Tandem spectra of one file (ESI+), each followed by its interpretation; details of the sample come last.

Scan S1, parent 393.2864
(376.2596 100.0) <C21H34N3O3+>,(377.2625 24.3),(302.1866 14.3),(292.2013 9.3) <C16H26N3O2+>
(293.1878 7.4),(209.1282 4.6) <C11H17N2O2+>,(303.1902 3.6),(378.2672 3.6)
(218.1282 2.4),(275.1741 2.4)
Interpretation: Tentatively CC(C)(C)C(=O)Nc1cc(NC(=O)C(C)(C)C)cc(NC(=O)C(C)(C)C)c1 (C21H33N3O3, [M+NH4]+). (p = 0.67). Retention 6.1 min.
Chance of each structure for C21H33N3O3 [M+NH4]+: CC(C)(C)C(=O)Nc1cc(NC(=O)C(C)(C)C)cc(NC(=O)C(C)(C)C)c1: 0.67; N-[3,5-bis(2-methylbutanoylamino)phenyl]-2-methylbutanamide, CCC(C)C(=O)Nc1cc(NC(=O)C(C)CC)cc(NC(=O)C(C)CC)c1: 0.05; not listed: 0.28

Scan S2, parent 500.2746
(457.2332 100.0) <C21H39NaO7P+>,(361.2753 67.8),(330.2786 39.3) <C22H36NO+>,(458.2370 36.3)
(337.2731 27.1) <C21H37O3+>,(439.2225 20.6) <C21H37NaO6P+>,(203.1795 19.3) <C15H23+>,(107.0865 16.7) <C8H11+>
(362.2734 15.5),(93.0698 10.5) <C7H9+>
Interpretation: C23H44NNaO7P+; most likely C23H44NO7P as [M+Na]+. No structure assigned. Class: Glycerophospholipids. (p = 0.96). Retention 6.8 min.

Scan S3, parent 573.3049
(313.2740 100.0) <C19H37O3+>,(314.2778 25.3),(155.0118 20.3),(98.9836 7.5) <H4O4P+>
(315.2848 5.1),(261.0381 3.9),(257.2448 3.4),(335.0703 2.9)
(239.2413 2.6),(317.0719 2.5)
Interpretation: Likely the lipid LPI 16:0 (C25H49O12P, [M+H]+). A better scan would help confirm this. (p = 0.70). Retention 6.8 min.

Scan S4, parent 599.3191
(339.2893 100.0) <C21H39O3+>,(155.0104 26.9) <C3H8O5P+>,(340.2928 26.4),(265.2509 12.0)
(516.3113 6.9),(341.2960 6.2),(173.0213 5.5) <C3H10O6P+>,(353.2002 5.1)
(188.0880 4.3),(341.2047 4.3)
Interpretation: Best ion formula, uncertain: C27H52O12P+. Another ion of the same compound would help confirm this. (p = 0.56). Retention 7.0 min.

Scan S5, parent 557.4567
(557.4580 100.0) <C36H61O4+ (precursor)>,(539.4467 15.1) <C36H59O3+>,(521.4312 12.8),(119.0853 11.6) <C9H11+>
(175.1486 10.7) <C13H19+>,(173.1318 10.3) <C13H17+>,(317.2517 8.4),(95.0852 8.2) <C7H11+>
(133.1004 8.1) <C10H13+>,(131.0845 7.8)
Interpretation: Best ion formula, uncertain: C36H61O4+. (p = 0.81). Retention 7.1 min.

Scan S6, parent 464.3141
(292.2994 100.0) <C20H38N+>,(310.3086 35.4),(293.3045 21.1),(390.2767 15.7) <C20H41NO4P+>
(359.1920 11.2),(464.3107 11.1) <C23H47NO6P+ (precursor)>,(155.0110 8.0) <C3H8O5P+>,(311.3111 8.0)
(341.1741 7.5),(95.0875 7.1)
Interpretation: Likely the lipid LPE O-18:2 (C23H46NO6P, [M+H]+). A better scan would help confirm this. (p = 0.90). Retention 7.3 min.

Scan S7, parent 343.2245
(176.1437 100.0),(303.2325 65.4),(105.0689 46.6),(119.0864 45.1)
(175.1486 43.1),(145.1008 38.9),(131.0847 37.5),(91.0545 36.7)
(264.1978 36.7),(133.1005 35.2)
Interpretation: By mass alone: 145.1008 C11H13+, 91.0545 C7H7+. Retention 7.3 min.

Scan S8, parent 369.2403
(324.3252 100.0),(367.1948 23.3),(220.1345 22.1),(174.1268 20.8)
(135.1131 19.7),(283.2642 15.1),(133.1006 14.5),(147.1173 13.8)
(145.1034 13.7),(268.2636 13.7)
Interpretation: Composition C22H34NaO3+; not identified further. Another ion of the same compound would help confirm this. Much of the strong signal is not assigned to this ion. Retention 7.4 min.

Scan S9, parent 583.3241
(155.0105 100.0) <C3H8O5P+>,(341.3059 37.1) <C21H41O3+>,(98.9843 12.5) <H4O4P+>,(342.3100 10.4)
(267.2653 8.1),(156.0146 7.4),(558.0171 6.3),(95.0852 5.6) <C7H11+>
(317.0580 5.4),(137.1326 4.7) <C10H17+>
Interpretation: Likely the lipid LPI 18:0 (C27H53O12P, [M+H-H2O]+). (p = 0.77). Retention 7.5 min.

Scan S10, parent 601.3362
(341.3050 100.0) <C21H41O3+>,(342.3084 27.0),(155.0100 17.1) <C3H8O5P+>,(343.3112 5.0)
(98.9846 4.6) <H4O4P+>,(267.2676 3.5),(173.0204 3.4),(261.0360 3.0)
(335.0746 2.5),(109.1010 2.4)
Interpretation: Likely the lipid LPI 18:0 (C27H53O12P, [M+H]+). (p = 0.78). Retention 7.5 min.

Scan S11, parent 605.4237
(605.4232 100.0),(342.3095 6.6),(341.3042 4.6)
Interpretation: Composition C30H62NaO10+; not identified further. Another ion of the same compound would help confirm this. Retention 7.7 min.

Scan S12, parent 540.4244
(340.3214 100.0) <C21H42NO2+>,(283.2642 39.1) <C18H35O2+>,(540.4244 30.9) <C31H58NO6+ (precursor)>,(341.3292 18.1)
(102.0902 14.2),(123.1178 13.6) <C9H15+>,(284.2697 10.3),(366.3446 4.9)
Interpretation: C31H58NO6+; most likely C31H57NO6 as [M+H]+. No structure assigned. Class: Fatty Acyls. (p = 0.81). Retention 7.8 min.
Chance of each structure for C31H57NO6 [M+H]+: CCCCCCCCCCCCCCCC(=O)OCCN1C(C)(C)CC(OC(=O)CCC(=O)O)CC1(C)C (in silico): 0.23; not listed: 0.77

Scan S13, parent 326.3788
(326.3785 100.0) <C22H48N+ (precursor)>,(186.2215 24.3) <C12H28N+>,(187.2251 4.2),(184.2025 3.1)
(77.0060 1.6),(188.2310 0.9),(129.0676 0.6),(147.0842 0.6)
Interpretation: Composition C22H48N+; not identified further. A better scan would help confirm this. (p = 0.97). Retention 7.8 min.

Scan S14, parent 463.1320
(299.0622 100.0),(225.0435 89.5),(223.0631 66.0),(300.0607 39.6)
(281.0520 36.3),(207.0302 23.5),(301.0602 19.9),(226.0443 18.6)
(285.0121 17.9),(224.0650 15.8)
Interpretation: Not annotated. Retention 8.3 min.

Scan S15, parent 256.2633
(256.2635 100.0) <C16H34NO+ (precursor)>,(102.0910 11.4) <C5H12NO+>,(88.0764 8.1) <C4H10NO+>,(144.1366 3.6)
(116.1067 3.4) <C6H14NO+>,(130.1216 2.6),(83.0876 2.2),(186.1850 2.1) <C11H24NO+>
(74.0622 2.1)
Interpretation: Likely Palmitamide, CCCCCCCCCCCCCCCC(N)=O or a close isomer (C16H33NO, [M+H]+). (p = 0.75). Retention 8.3 min.
Chance of each structure for C16H33NO [M+H]+: Palmitamide, CCCCCCCCCCCCCCCC(N)=O: 0.75; not listed: 0.25

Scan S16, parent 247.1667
(124.0866 100.0) <C6H10N3+>,(148.0864 27.0) <C8H10N3+>,(165.1150 13.9),(107.0626 6.5)
(152.9884 6.5),(125.0897 5.4)
Interpretation: Best ion formula, uncertain: C12H19N6+. (p = 0.74). Retention 8.8 min.

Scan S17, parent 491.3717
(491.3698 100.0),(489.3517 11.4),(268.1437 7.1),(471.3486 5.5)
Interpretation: Best ion formula, uncertain: C28H52NaO5+. Another ion of the same compound would help confirm this. Retention 8.9 min.

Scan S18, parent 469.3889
(415.3568 100.0) <C28H47O2+>,(291.2328 46.7),(416.3586 31.3),(149.1331 26.7) <C11H17+>
(85.0299 23.4),(133.1011 22.7) <C10H13+>,(95.0843 21.3),(175.1478 21.1) <C13H19+>
(147.1172 20.6) <C11H15+>,(263.2367 20.0) <C18H31O+>
Interpretation: Best ion formula, uncertain: C28H53O5+. A better scan would help confirm this. (p = 0.69). Retention 8.9 min.

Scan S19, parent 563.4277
(339.2511 100.0) <C18H36NaO4+>,(563.4243 40.5) <C32H60NaO6+ (precursor)>,(340.2530 18.2),(247.1678 17.0) <C14H24NaO2+>
(561.4105 14.5),(561.1334 11.4),(341.2538 8.0),(560.1342 8.0)
(339.1878 5.0),(529.4146 4.2)
Interpretation: C32H60NaO6+; most likely C32H60O6 as [M+Na]+. No structure assigned. A better scan would help confirm this. (p = 0.72). Retention 9.0 min.

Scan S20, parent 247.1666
(124.0874 100.0) <C6H10N3+>,(148.0859 28.1),(107.0605 15.1) <C6H7N2+>,(125.0892 14.3)
(165.1111 7.6),(206.1389 5.0),(189.1221 4.3),(83.0587 4.1)
(221.1528 4.0)
Interpretation: Best ion formula, uncertain: C12H19N6+. This spectrum alone may not be enough to confirm it. (p = 0.77). Retention 9.3 min.

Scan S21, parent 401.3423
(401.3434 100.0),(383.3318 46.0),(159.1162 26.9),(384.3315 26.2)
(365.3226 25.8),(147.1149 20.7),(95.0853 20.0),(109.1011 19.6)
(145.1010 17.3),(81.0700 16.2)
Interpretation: Composition C27H45O2+; not identified further. Retention 9.4 min.

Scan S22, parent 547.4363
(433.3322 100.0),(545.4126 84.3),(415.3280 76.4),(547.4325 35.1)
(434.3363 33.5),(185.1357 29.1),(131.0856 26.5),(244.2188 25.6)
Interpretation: Best ion formula, uncertain: C34H59O5+. A better scan would help confirm this. Retention 9.4 min.

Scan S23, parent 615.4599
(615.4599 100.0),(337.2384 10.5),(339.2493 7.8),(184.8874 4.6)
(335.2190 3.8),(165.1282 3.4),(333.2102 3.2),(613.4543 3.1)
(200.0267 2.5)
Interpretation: Best ion formula, uncertain: C36H64NaO6+. Retention 9.4 min.

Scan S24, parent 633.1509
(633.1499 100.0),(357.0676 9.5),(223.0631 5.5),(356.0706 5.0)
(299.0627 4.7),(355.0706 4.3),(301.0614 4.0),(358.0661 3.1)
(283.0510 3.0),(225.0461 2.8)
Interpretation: Unassigned. Retention 9.5 min.

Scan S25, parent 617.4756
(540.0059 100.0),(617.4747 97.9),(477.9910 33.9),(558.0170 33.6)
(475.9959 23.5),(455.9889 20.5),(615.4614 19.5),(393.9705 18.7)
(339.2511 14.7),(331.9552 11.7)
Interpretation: Best ion formula, uncertain: C36H66NaO6+. A better scan would help confirm this. Much of the strong signal is not assigned to this ion. Retention 9.5 min.

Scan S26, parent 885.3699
(885.3687 100.0) <C53H59O8P2+ (precursor)>,(119.0854 68.3) <C9H11+>,(767.2867 45.7) <C51H45O3P2+>,(807.3192 38.1) <C47H53O8P2+>
(768.2949 26.1) <C51H46O3P2+•>,(689.2422 23.7) <C38H43O8P2+>,(649.2137 22.1),(808.3223 18.6)
(120.0897 9.8),(650.2113 9.3)
Interpretation: Tentatively CC(C)(c1ccccc1)c1ccc(OP2(=O)OCC3(CO2)COP(=O)(Oc2ccc(C(C)(C)c4ccccc4)cc2C(C)(C)c2ccccc2)OC3)c(C(C)(C)c2ccccc2)c1 (C53H58O8P2, [M+H]+). (p = 0.55). Retention 9.6 min.
Chance of each structure for C53H58O8P2 [M+H]+: CC(C)(c1ccccc1)c1ccc(OP2(=O)OCC3(CO2)COP(=O)(Oc2ccc(C(C)(C)c4ccccc4)cc2C(C)(C)c2ccccc2)OC3)c(C(C)(C)c2ccccc2)c1: 0.55; not listed: 0.45

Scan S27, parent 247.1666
(124.0873 100.0) <C6H10N3+>,(148.0850 28.5),(165.1143 13.7) <C8H13N4+>,(125.0901 6.8)
(107.0594 4.9),(80.9418 3.1)
Interpretation: Best ion formula, uncertain: C12H19N6+. (p = 0.74). Retention 9.8 min.

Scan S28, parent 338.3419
(83.0858 100.0) <C6H11+>,(135.1168 79.3) <C10H15+>,(338.3424 74.0) <C22H44NO+ (precursor)>,(97.1015 71.1) <C7H13+>
(114.0917 65.4) <C6H12NO+>,(149.1324 64.8) <C11H17+>,(121.1022 58.0) <C9H13+>,(107.0853 54.8) <C8H11+>
(95.0856 53.7) <C7H11+>,(97.0646 44.8) <C6H9O+>
Interpretation: C22H44NO+; most likely C22H43NO as [M+H]+. No structure assigned. (p = 0.96). Retention 10.2 min.

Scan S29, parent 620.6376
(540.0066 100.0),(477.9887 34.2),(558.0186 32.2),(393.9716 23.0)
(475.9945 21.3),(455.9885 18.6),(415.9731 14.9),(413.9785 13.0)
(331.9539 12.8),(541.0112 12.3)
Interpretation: Likely inorganic or metal-containing ion. A better scan would help confirm this. (p = 0.66). Retention 10.3 min.

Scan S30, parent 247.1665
(124.0866 100.0) <C6H10N3+>,(148.0865 29.5) <C8H10N3+>,(165.1131 17.5) <C8H13N4+>,(125.0921 11.4)
(107.0630 7.1),(76.9336 5.1),(149.0908 4.6)
Interpretation: Best ion formula, uncertain: C12H19N6+. (p = 0.74). Retention 10.3 min.

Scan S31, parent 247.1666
(124.0867 100.0) <C6H10N3+>,(148.0865 29.8) <C8H10N3+>,(125.0888 12.4),(165.1126 11.2) <C8H13N4+>
(107.0617 10.5),(83.0623 5.3),(135.9725 5.0),(80.9480 4.9)
(230.1393 4.5) <C12H16N5+>,(117.9599 3.7)
Interpretation: Best ion formula, uncertain: C12H19N6+. This spectrum alone may not be enough to confirm it. (p = 0.83). Retention 11.3 min.

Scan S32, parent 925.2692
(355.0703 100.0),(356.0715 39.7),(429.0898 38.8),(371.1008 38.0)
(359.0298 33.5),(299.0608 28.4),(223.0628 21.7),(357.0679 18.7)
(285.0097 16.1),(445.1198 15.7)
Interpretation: Likely siloxane background ion. (p = 0.95). Retention 11.3 min.

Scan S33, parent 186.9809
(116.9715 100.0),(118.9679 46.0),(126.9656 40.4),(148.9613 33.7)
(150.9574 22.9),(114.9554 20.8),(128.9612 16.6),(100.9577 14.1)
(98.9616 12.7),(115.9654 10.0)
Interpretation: Likely inorganic or metal-containing ion. (p = 0.80). Retention 11.5 min.

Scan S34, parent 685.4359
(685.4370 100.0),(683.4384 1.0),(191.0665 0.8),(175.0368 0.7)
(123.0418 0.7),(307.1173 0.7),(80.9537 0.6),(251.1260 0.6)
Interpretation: Best ion formula, uncertain: C42H63NaO4P+. Another ion of the same compound would help confirm this. Retention 11.6 min.

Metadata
Source: Homo sapiens
MS platform: maXis
Sample: clinical group: HIV-, Lifetime MDD; material: blood plasma
Title: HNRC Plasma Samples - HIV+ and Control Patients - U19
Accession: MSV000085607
